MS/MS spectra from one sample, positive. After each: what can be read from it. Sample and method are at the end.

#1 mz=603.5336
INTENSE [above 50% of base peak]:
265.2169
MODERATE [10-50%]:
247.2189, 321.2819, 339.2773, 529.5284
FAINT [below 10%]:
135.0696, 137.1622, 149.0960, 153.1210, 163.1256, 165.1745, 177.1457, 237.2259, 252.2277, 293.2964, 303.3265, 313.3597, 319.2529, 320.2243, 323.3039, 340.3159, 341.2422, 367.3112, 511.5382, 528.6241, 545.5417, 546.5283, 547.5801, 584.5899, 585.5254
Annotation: Ion formula probably C39H71O4+. Retention time: 1548 s.
Peak assignments: 149.0960 C10H13O+; 265.2169 C17H29O2+; 585.5254 C39H69O3+ (loss of H2O)

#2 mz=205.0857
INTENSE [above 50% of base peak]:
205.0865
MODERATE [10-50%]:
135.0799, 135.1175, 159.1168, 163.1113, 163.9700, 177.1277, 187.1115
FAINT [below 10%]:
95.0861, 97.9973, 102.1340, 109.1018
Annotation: Ion formula probably C12H13O3+. This scan alone may not settle the call. Retention time: 1547 s.

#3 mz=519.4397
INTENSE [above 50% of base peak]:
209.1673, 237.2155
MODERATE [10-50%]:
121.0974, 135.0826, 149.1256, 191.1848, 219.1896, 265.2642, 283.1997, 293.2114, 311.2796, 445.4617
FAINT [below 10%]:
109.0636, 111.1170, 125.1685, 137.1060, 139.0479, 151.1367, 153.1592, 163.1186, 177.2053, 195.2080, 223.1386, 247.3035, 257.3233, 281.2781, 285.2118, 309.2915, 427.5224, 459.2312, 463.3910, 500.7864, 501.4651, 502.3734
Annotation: Ion formula probably C33H59O4+. May be an in-source fragment. Much of the strong signal is not assigned to this ion. Retention time: 1566 s.

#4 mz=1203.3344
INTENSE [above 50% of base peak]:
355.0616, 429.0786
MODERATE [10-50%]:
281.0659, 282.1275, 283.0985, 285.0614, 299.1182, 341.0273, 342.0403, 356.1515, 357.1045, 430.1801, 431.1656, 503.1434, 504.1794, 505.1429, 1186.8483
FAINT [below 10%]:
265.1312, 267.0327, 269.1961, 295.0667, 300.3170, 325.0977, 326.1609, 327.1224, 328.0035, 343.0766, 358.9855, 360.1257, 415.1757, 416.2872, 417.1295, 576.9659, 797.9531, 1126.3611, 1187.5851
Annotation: Likely siloxane background ion. This scan alone may not settle the call. Retention time: 1558 s.

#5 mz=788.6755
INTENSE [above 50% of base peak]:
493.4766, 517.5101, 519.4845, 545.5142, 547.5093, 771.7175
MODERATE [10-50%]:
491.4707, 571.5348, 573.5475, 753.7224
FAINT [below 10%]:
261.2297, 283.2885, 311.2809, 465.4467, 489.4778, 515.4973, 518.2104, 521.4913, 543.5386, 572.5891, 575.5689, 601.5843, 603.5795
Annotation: Ion formula probably C49H90NO6+. This scan alone may not settle the call. Retention time: 1551 s.

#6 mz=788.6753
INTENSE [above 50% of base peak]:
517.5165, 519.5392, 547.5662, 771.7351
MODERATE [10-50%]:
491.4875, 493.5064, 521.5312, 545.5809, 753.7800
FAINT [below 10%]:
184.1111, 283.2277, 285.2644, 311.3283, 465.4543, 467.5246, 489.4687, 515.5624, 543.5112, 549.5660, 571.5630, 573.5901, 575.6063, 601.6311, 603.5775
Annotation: Ion formula probably C49H90NO6+. Retention time: 1561 s.

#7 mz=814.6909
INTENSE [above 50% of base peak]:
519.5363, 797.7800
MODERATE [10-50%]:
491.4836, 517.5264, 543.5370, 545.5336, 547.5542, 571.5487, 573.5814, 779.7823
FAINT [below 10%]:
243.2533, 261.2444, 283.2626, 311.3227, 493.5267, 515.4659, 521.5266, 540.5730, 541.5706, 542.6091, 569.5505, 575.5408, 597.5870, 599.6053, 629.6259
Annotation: Ion formula probably C51H92NO6+. Retention time: 1560 s.

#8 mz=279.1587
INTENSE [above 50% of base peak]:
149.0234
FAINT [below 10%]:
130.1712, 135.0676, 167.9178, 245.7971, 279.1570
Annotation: C16H23O4+; most likely C16H22O4 as [M+H]+. No structure assigned. Class: Benzene and substituted derivatives. Retention time: 1557 s.
Ranked candidates for C16H22O4 [M+H]+: 27% Dibutyl phthalate, CCCCOC(=O)c1ccccc1C(=O)OCCCC; 7% Diisobutyl phthalate, CC(C)COC(=O)c1ccccc1C(=O)OCC(C)C; 6% Octyl hydrogen phthalate, CCCCCCCCOC(=O)c1ccccc1C(=O)O; 60% other
Peak assignments: 149.0234 C8H5O3+ (loss of C8H18O); 279.1570 C16H23O4+ (precursor)

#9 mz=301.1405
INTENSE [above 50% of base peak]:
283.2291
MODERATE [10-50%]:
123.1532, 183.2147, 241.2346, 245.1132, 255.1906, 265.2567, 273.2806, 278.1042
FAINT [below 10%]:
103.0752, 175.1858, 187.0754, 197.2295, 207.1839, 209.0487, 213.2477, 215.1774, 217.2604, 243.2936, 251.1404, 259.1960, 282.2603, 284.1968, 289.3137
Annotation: Ion formula probably C16H22NaO4+. This scan alone may not settle the call. Much of the strong signal is not assigned to this ion. Retention time: 1554 s.

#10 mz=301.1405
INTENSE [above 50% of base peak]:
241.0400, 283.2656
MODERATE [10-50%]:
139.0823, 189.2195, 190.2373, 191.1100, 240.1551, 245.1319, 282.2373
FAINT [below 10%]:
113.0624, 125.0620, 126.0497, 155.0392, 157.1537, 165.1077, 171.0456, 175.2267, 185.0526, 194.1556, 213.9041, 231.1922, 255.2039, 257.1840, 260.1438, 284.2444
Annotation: The ion is C16H22NaO4+. Another ion of the same compound would help confirm this. Much of the strong signal is not assigned to this ion. Retention time: 1563 s.

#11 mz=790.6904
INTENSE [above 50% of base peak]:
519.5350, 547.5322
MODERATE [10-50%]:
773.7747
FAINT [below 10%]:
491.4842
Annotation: The ion is C49H92NO6+. Class: Glycerolipids. This scan alone may not settle the call. Retention time: 1565 s.
Peak assignments: 491.4842 C33H63O2+

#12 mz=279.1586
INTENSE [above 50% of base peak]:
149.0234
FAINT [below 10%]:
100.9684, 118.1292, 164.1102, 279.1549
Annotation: C16H23O4+; most likely C16H22O4 as [M+H]+. No structure assigned. Class: Benzene and substituted derivatives. Retention time: 1547 s.
Ranked candidates for C16H22O4 [M+H]+: 27% Dibutyl phthalate, CCCCOC(=O)c1ccccc1C(=O)OCCCC; 6% Octyl hydrogen phthalate, CCCCCCCCOC(=O)c1ccccc1C(=O)O; 6% Diisobutyl phthalate, CC(C)COC(=O)c1ccccc1C(=O)OCC(C)C; 61% other
Peak assignments: 149.0234 C8H5O3+ (loss of C8H18O)

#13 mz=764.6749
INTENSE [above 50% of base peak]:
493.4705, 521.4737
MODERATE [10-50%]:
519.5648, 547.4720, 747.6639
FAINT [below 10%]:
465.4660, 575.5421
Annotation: Ion formula probably C47H90NO6+. Retention time: 1563 s.

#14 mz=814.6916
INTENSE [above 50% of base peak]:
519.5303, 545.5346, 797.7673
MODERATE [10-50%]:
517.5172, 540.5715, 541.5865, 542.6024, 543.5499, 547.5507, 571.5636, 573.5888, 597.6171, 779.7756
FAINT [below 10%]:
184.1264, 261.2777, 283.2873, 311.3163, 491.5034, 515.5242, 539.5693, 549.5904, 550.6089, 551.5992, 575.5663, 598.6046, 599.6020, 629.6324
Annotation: Ion formula probably C51H92NO6+. This scan alone may not settle the call. Retention time: 1551 s.

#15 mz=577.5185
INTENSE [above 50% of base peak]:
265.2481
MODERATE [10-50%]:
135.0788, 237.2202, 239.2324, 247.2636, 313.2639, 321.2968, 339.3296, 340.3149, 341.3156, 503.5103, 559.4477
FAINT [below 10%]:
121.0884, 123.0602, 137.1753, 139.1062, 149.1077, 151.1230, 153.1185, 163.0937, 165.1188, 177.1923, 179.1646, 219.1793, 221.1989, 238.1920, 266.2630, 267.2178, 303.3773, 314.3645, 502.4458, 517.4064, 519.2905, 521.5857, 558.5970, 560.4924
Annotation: Ion formula probably C37H69O4+. This scan alone may not settle the call. Retention time: 1554 s.

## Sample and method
Species: Homo sapiens
MS platform: LTQ Orbitrap Velos
Sample: method: lipidomics LC-MS/MS positive mode, LTQ Orbitrap Velos; extract: chloroform/methanol lipid phase (MPLEx); material: hepatocarcinoma cell line cells; time: 72 h; treatment: mock infection (no virus)
Title: Hepatocarcinoma cell line Lipidome response to Ebola (GNPS)
Keywords: omics, lipidomics, Ebola
